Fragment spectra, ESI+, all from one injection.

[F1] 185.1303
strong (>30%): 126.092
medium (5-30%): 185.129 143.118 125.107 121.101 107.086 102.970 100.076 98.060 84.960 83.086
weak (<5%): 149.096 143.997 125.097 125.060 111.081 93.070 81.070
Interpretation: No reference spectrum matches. No formula scored well. By mass alone: 143.118 C7H15N2O+, 126.092 C7H12NO+, 125.107 C7H13N2+, 121.101 C9H13+, 107.086 C8H11+, 100.076 C5H10NO+, 98.060 C5H8NO+, 83.086 C6H11+. Retention 152 s.

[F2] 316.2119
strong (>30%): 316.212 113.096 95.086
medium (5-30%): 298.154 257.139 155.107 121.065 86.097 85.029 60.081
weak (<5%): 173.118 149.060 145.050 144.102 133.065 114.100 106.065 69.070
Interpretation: Likely formula C16H29NO5 ([M+H]+, ion C16H30NO5+). Retention 154 s.
Fragment ions: 60.081 = C3H10N+ | 69.070 = C5H9+ | 85.029 = C4H5O2+ | 86.097 = C5H12N+ | 95.086 = C7H11+ | 113.096 = C7H13O+ | 121.065 = C8H9O+ | 144.102 = C7H14NO2+ | 149.060 = C9H9O2+ | 155.107 = C9H15O2+ | 173.118 = C9H17O3+ | 257.139 = C13H21O5+ | 316.212 = C16H30NO5+ precursor

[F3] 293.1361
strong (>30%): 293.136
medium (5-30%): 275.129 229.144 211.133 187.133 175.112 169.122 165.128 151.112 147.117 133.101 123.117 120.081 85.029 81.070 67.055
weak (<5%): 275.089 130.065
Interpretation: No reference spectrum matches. Candidate ion formulas, none certain: C14H22NaO5+ (score 0.35, explains 77%). By mass alone: 169.122 C10H17O2+, 165.128 C11H17O+, 151.112 C10H15O+, 147.117 C11H15+, 133.101 C10H13+, 130.065 C9H8N+, 123.117 C9H15+, 120.081 C8H10N+, 85.029 C4H5O2+, 81.070 C6H9+, 67.055 C5H7+. Retention 155 s.

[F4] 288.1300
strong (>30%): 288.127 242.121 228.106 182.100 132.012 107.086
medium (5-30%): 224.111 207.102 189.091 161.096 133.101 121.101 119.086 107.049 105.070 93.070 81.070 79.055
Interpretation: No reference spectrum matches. No formula scored well. By mass alone: 133.101 C10H13+, 119.086 C9H11+, 107.049 C7H7O+, 81.070 C6H9+, 79.055 C6H7+. Retention 156 s.

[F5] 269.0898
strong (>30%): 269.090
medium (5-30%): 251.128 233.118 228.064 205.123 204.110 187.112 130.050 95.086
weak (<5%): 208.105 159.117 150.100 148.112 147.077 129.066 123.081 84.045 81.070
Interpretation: Likely formula C13H14N2O3 ([M+Na]+, ion C13H14N2NaO3+). A better scan would help confirm this. Retention 156 s.
Chance of each structure for C13H14N2O3 [M+Na]+: Antineoplaston A10, O=C1CCC(NC(=O)Cc2ccccc2)C(=O)N1, p=19% | other, p=81%
Fragment ions: 81.070 = C6H9+ | 84.045 = C4H6NO+ | 95.086 = C7H11+ | 123.081 = C8H11O+ | 129.066 = C5H9N2O2+ | 130.050 = C5H8NO3+ | 147.077 = C5H11N2O3+ | 148.112 = C10H14N+ | 228.064 = C11H11NNaO3+ | 269.090 = C13H14N2NaO3+ precursor

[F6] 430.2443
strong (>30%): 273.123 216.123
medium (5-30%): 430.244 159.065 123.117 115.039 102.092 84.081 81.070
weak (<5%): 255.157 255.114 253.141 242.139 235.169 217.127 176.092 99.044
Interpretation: [M+H]+ of C21H35NO8, probably COC(=O)CCC(=O)OCCN1C(C)(C)CC(OC(=O)CCC(=O)OC)CC1(C)C. Retention 157 s.
Chance of each structure for C21H35NO8 [M+H]+: COC(=O)CCC(=O)OCCN1C(C)(C)CC(OC(=O)CCC(=O)OC)CC1(C)C, p=76% | other, p=24%
Fragment ions: 81.070 = C6H9+ | 84.081 = C5H10N+ tetrahydropyridinium (piperidine type) | 99.044 = C5H7O2+ | 102.092 = C5H12NO+ | 115.039 = C5H7O3+ | 123.117 = C9H15+ | 159.065 = C7H11O4+ | 176.092 = C7H14NO4+ | 216.123 = C10H18NO4+ | 430.244 = C21H36NO8+ precursor

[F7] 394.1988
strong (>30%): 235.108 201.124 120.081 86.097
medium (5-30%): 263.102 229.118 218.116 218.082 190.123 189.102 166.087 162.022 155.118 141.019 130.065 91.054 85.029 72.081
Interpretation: Tentatively Leu-Phe-Asp, CC(C)CC(N)C(=O)NC(Cc1ccccc1)C(=O)NC(CC(=O)O)C(=O)O or a related isomer (C19H27N3O6, [M+H]+). Retention 157 s.
Fragment ions: 72.081 = C4H10N+ | 85.029 = C4H5O2+ | 86.097 = C5H12N+ | 91.054 = C7H7+ | 120.081 = C8H10N+ | 130.065 = C9H8N+ | 141.019 = C6H5O4+ | 155.118 = C8H15N2O+ | 166.087 = C9H12NO2+ | 189.102 = C11H13N2O+ | 190.123 = C12H16NO+ | 201.124 = C9H17N2O3+ | 218.082 = C12H12NO3+ | 229.118 = C10H17N2O4+ | 235.108 = C12H15N2O3+ | 263.102 = C13H15N2O4+

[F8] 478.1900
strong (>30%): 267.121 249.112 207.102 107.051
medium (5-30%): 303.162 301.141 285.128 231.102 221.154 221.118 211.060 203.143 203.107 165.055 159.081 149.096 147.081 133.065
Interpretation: Likely formula C20H28O12 ([M+NH4]+, ion C20H32NO12+). Retention 158 s.
Fragment ions: 133.065 = C9H9O+ | 147.081 = C10H11O+ | 149.096 = C10H13O+ | 159.081 = C11H11O+ | 165.055 = C9H9O3+ | 203.107 = C13H15O2+ | 203.143 = C14H19O+ | 207.102 = C12H15O3+ | 211.060 = C10H11O5+ | 221.118 = C13H17O3+ | 221.154 = C14H21O2+ | 231.102 = C14H15O3+ | 249.112 = C14H17O4+

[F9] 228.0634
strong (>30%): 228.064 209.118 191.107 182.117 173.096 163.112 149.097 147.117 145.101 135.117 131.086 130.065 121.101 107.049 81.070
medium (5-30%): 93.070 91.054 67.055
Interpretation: Composition C11H11NNaO3+; not identified further. Another ion of the same compound would help confirm this. Retention 158 s.

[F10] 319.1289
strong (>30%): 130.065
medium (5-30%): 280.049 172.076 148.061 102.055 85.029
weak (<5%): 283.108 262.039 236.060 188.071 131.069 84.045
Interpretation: [M+H]+ of C16H18N2O5, probably 2-[3-(1H-indol-3-yl)propanoylamino]pentanedioic acid, O=C(O)CCC(NC(=O)CCc1c[nH]c2ccccc12)C(=O)O. Retention 158 s.
Chance of each structure for C16H18N2O5 [M+H]+: 2-[3-(1H-indol-3-yl)propanoylamino]pentanedioic acid, O=C(O)CCC(NC(=O)CCc1c[nH]c2ccccc12)C(=O)O, p=73% | 2-(3-indol-1-ylpropanoylamino)pentanedioic acid, O=C(O)CCC(NC(=O)CCn1ccc2ccccc21)C(=O)O, p=4% | other, p=23%
Fragment ions: 84.045 = C4H6NO+ | 85.029 = C4H5O2+ | 102.055 = C4H8NO2+ | 130.065 = C9H8N+ indolylmethyl (quinolinium) | 148.061 = C5H10NO4+ | 172.076 = C11H10NO+ | 188.071 = C11H10NO2+ | 283.108 = C16H15N2O3+

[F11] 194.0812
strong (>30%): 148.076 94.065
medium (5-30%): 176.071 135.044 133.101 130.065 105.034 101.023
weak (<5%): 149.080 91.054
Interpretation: [M+H]+ of C10H11NO3; best candidate, uncertain: 4-Anilino-4-oxobutanoic acid, O=C(O)CCC(=O)Nc1ccccc1. Retention 159 s.
Chance of each structure for C10H11NO3 [M+H]+: 4-Anilino-4-oxobutanoic acid, O=C(O)CCC(=O)Nc1ccccc1, p=55% | other, p=45%
Fragment ions: 91.054 = C7H7+ | 94.065 = C6H8N+ | 101.023 = C4H5O3+ | 105.034 = C7H5O+ | 130.065 = C9H8N+ | 135.044 = C8H7O2+ | 148.076 = C9H10NO+ | 176.071 = C10H10NO2+

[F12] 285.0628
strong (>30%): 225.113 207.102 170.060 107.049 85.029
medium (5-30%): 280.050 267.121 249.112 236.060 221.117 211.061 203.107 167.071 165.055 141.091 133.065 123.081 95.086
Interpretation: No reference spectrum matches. No formula scored well. By mass alone: 141.091 C8H13O2+, 123.081 C8H11O+, 107.049 C7H7O+, 95.086 C7H11+, 85.029 C4H5O2+. Retention 159 s.

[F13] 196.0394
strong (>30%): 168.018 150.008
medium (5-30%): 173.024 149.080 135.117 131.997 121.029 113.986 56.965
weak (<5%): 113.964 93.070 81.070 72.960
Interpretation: Likely calcium adduct ion: CaC6H10N3O2+. Retention 159 s.

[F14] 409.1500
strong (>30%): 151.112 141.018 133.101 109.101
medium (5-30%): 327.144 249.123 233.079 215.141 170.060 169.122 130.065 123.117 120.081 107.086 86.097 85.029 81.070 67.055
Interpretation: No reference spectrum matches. No formula scored well. By mass alone: 169.122 C10H17O2+, 151.112 C10H15O+, 133.101 C10H13+, 130.065 C9H8N+, 123.117 C9H15+, 120.081 C8H10N+, 109.101 C8H13+, 107.086 C8H11+, 86.097 C5H12N+, 85.029 C4H5O2+, 81.070 C6H9+, 67.055 C5H7+. Retention 160 s.

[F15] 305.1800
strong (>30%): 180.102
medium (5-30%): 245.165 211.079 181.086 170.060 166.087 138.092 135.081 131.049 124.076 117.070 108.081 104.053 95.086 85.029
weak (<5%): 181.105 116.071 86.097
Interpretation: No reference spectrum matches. No formula scored well. By mass alone: 108.081 C7H10N+, 95.086 C7H11+, 85.029 C4H5O2+. Retention 160 s.

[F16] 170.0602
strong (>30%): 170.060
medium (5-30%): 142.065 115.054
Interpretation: Composition C11H8NO+; not identified further. Retention 160 s.
Chance of each structure: 3-amino-2-naphthoic acid, Nc1cc2ccccc2cc1C(=O)O as [M+H-H2O]+, p=13% | Indoleacrylic acid, O=C(O)C=Cc1c[nH]c2ccccc12 as [M+H-H2O]+, p=4% | pyrrolo[1,2-a]indol-4-one, O=C1c2ccccc2-n2cccc21 as [M+H]+, p=4% | 2H-indeno[1,2-c]pyrrol-4-one, O=C1c2ccccc2-c2c[nH]cc21 as [M+H]+, p=3% | 1H-indeno[1,2-b]pyrrol-4-one, O=C1c2ccccc2-c2[nH]ccc21 as [M+H]+, p=3% | other, p=73%
Fragment ions: 115.054 = C9H7+ | 142.065 = C10H8N+ | 170.060 = C11H8NO+ precursor

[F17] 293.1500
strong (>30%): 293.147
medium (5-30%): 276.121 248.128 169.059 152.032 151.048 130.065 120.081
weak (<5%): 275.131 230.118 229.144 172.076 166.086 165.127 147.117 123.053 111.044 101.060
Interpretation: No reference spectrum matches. No formula scored well. Precursor loses CH3NO to 248.128. By mass alone: 147.117 C11H15+, 130.065 C9H8N+, 120.081 C8H10N+, 111.044 C6H7O2+, 101.060 C5H9O2+. Retention 161 s.

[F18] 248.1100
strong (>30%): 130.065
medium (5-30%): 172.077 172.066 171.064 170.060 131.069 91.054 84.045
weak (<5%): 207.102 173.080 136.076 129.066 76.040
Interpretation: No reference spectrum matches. Candidate ion formulas, none certain: C14H18NOS+ (score 0.10, explains 44%). By mass alone: 130.065 C9H8N+, 91.054 C7H7+, 84.045 C4H6NO+. Retention 161 s.

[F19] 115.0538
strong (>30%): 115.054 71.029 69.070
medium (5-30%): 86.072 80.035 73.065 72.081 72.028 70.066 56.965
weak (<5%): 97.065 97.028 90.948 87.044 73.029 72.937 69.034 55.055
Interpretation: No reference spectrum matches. No formula scored well. Retention 161 s.

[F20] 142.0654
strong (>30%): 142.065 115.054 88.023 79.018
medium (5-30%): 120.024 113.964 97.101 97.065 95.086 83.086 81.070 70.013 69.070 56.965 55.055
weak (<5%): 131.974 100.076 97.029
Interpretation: Composition C10H8N+; not identified further. Possibly formed in the source. Retention 162 s.

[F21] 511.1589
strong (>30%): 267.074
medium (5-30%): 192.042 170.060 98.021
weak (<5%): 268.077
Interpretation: Best ion formula, uncertain: C26H24N4NaO6+. Retention 162 s.
Fragment ions: 98.021 = C2H5NNaO2+ | 170.060 = C11H8NO+ | 192.042 = C11H7NNaO+

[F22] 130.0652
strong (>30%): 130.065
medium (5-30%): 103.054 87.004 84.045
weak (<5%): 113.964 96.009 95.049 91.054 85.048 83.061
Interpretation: Composition C9H8N+; not identified further. A better scan would help confirm this. Retention 164 s.

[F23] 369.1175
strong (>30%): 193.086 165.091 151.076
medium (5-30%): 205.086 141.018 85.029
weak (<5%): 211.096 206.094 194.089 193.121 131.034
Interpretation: Best ion formula, uncertain: C17H21O9+. A better scan would help confirm this. Retention 165 s.
Fragment ions: 85.029 = C4H5O2+ | 141.018 = C6H5O4+ | 151.076 = C9H11O2+ | 165.091 = C10H13O2+ | 193.086 = C11H13O3+ | 205.086 = C12H13O3+

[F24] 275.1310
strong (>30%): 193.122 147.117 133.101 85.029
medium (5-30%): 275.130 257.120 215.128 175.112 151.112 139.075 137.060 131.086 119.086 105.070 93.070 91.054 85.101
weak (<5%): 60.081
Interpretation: [M+H]+ of C16H19ClN2; best candidate, uncertain: chlorpheniramine, CN(C)CCC(c1ccc(Cl)cc1)c1ccccn1. A better scan would help confirm this. Retention 167 s.
Chance of each structure for C16H19ClN2 [M+H]+: chlorpheniramine, CN(C)CCC(c1ccc(Cl)cc1)c1ccccn1, p=51% | CN(C)CCC(c1cccc(Cl)c1)c1ccccn1, p=3% | other, p=46%
Fragment ions: 60.081 = C3H10N+ | 85.101 = C6H13+ | 91.054 = C7H7+ | 93.070 = C7H9+ | 105.070 = C8H9+ | 119.086 = C9H11+ | 131.086 = C10H11+ | 133.101 = C10H13+ | 147.117 = C11H15+ | 275.130 = C16H20ClN2+ precursor

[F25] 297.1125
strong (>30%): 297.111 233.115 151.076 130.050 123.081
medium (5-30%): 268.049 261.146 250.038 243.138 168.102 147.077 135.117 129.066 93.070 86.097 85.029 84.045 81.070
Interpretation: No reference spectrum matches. No formula scored well. By mass alone: 147.077 C5H11N2O3+, 130.050 C5H8NO3+, 129.066 C5H9N2O2+, 123.081 C8H11O+, 93.070 C7H9+, 86.097 C5H12N+, 85.029 C4H5O2+, 84.045 C4H6NO+, 81.070 C6H9+. Retention 167 s.

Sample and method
Species: Homo sapiens
Acquired on: Q Exactive
Study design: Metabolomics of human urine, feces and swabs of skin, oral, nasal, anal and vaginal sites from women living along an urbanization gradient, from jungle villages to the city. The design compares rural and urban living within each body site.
Sample metadata: extract: methanol; material: urine; clinical group: healthy; method: C18 positive ESI, Q Exactive
Title: Amerindians UrbanizationGradient
Keywords: feces, urine, skin, urban
